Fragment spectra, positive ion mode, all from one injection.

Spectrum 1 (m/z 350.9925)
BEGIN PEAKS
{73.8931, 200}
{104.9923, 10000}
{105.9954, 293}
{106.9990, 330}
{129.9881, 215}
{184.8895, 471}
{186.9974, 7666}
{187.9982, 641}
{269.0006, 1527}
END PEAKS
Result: Formula candidates: C9H7N2O13+ 0.14. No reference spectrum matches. Retention 640 s.

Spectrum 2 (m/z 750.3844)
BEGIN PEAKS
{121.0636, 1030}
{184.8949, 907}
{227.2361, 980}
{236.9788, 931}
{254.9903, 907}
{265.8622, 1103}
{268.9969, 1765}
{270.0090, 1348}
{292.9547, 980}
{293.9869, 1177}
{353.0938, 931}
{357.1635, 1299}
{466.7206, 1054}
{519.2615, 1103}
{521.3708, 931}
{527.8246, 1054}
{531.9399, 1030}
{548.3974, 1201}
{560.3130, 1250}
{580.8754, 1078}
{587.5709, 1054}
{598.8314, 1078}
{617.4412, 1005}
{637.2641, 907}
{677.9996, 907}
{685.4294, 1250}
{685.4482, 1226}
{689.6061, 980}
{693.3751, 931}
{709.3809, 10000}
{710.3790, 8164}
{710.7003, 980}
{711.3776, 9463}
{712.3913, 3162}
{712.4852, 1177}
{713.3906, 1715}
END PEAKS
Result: Formula candidates: C35H60NO16+ 0.12. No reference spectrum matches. Retention 575 s.

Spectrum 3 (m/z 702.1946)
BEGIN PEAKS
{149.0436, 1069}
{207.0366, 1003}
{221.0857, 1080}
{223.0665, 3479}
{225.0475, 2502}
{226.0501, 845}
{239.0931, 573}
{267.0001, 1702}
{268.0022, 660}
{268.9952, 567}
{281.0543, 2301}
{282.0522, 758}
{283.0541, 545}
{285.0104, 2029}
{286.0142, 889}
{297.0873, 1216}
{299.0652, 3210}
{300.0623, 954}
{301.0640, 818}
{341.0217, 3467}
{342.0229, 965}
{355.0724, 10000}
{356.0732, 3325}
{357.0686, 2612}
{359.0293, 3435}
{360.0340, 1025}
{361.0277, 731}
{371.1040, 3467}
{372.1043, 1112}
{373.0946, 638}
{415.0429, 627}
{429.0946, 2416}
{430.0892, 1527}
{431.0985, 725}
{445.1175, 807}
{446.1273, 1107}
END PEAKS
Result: Formula candidates: C40H32NO11+ 0.12. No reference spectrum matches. Retention 613 s.

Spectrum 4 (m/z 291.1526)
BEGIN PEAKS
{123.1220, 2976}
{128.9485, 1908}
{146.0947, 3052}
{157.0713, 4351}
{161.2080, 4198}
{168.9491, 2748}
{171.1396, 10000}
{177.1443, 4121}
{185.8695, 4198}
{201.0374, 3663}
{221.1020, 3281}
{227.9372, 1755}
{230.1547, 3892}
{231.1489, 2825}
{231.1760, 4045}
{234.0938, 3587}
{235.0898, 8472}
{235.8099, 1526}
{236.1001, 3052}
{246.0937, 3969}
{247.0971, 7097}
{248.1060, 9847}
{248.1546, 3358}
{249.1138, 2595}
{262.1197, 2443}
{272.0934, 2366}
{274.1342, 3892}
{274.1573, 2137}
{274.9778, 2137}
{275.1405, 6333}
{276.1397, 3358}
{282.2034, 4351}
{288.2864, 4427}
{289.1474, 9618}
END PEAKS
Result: Losses from the precursor: C2H7N to 246.0937, C4H8 to 235.0898. No confident formula. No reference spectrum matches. Retention 337 s.

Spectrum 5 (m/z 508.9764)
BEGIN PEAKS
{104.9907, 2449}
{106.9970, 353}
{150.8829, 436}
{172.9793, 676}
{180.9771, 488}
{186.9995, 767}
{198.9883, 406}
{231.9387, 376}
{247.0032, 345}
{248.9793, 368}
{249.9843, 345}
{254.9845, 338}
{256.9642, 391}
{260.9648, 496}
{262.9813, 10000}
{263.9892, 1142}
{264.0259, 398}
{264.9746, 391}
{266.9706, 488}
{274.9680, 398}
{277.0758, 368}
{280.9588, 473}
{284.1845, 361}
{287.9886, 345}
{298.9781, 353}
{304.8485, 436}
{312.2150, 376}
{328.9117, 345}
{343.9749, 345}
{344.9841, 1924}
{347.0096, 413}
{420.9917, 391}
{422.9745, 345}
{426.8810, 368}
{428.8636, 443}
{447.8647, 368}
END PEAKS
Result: Reads as inorganic or metal-containing ion. This scan alone may not settle the call. Retention 644 s.

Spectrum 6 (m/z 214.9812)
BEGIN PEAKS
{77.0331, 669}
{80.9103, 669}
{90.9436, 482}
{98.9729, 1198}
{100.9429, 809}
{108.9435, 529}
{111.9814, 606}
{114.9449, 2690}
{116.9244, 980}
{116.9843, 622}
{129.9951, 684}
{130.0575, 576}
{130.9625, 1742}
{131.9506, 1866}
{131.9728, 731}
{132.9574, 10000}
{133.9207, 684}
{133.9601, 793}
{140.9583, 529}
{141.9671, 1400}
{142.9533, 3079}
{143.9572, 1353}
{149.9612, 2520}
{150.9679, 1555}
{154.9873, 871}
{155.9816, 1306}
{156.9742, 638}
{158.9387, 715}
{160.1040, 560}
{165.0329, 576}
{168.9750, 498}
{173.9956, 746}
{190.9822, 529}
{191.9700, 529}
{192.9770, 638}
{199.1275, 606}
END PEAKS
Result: Reads as inorganic or metal-containing ion. Retention 653 s.

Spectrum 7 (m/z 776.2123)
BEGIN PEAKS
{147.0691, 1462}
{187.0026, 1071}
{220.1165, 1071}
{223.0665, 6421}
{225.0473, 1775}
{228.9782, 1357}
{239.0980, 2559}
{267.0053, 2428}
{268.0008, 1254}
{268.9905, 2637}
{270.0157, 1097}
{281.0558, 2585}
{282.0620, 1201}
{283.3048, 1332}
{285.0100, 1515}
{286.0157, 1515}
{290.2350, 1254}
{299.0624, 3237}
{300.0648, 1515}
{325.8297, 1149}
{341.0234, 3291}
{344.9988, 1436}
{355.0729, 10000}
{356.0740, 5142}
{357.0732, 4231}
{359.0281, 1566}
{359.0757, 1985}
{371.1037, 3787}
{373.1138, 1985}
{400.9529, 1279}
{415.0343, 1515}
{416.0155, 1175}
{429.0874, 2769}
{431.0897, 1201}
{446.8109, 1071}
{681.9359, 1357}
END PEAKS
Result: Reads as siloxane background ion. This scan alone may not settle the call. Retention 573 s.

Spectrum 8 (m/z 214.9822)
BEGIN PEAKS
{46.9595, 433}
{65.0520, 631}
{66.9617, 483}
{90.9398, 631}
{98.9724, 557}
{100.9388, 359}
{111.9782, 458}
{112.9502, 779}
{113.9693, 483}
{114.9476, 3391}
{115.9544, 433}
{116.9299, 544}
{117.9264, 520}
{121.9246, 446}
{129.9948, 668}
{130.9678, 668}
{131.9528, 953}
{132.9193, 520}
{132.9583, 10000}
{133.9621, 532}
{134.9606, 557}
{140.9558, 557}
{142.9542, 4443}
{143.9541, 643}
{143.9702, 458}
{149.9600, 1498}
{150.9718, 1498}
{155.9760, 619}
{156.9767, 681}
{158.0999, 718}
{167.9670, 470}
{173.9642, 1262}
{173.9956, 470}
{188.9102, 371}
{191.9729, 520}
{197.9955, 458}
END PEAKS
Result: Reads as inorganic or metal-containing ion. Retention 655 s.

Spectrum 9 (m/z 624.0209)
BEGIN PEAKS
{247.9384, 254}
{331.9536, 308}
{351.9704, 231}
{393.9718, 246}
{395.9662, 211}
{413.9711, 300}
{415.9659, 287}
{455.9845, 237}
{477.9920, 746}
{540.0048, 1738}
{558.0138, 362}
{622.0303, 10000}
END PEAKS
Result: Reads as inorganic or metal-containing ion. This scan alone may not settle the call. Retention 318 s.

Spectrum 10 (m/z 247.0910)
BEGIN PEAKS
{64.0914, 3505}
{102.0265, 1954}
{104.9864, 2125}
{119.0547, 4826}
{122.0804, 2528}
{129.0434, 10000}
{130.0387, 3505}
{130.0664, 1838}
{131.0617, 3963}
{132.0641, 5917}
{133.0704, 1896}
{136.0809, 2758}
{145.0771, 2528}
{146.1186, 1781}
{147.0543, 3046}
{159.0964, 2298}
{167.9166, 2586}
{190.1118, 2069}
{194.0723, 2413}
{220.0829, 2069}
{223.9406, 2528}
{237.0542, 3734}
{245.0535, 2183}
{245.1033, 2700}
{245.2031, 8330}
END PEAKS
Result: Losses from the precursor: HCN to 220.0829. Fragments with one fitting formula: 132.0641 C5H10NO3+, 122.0804 C4H12NO3+. No confident formula. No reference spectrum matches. Retention 312 s.

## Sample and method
Instrument: impact
Preparation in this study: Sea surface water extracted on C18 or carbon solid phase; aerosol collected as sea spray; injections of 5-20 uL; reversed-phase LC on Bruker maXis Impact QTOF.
Sample metadata: material: sea surface water; extract: C18 solid-phase filter; method: injection 20 uL
Dataset: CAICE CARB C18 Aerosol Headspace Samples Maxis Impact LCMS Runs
Tags: CAICE
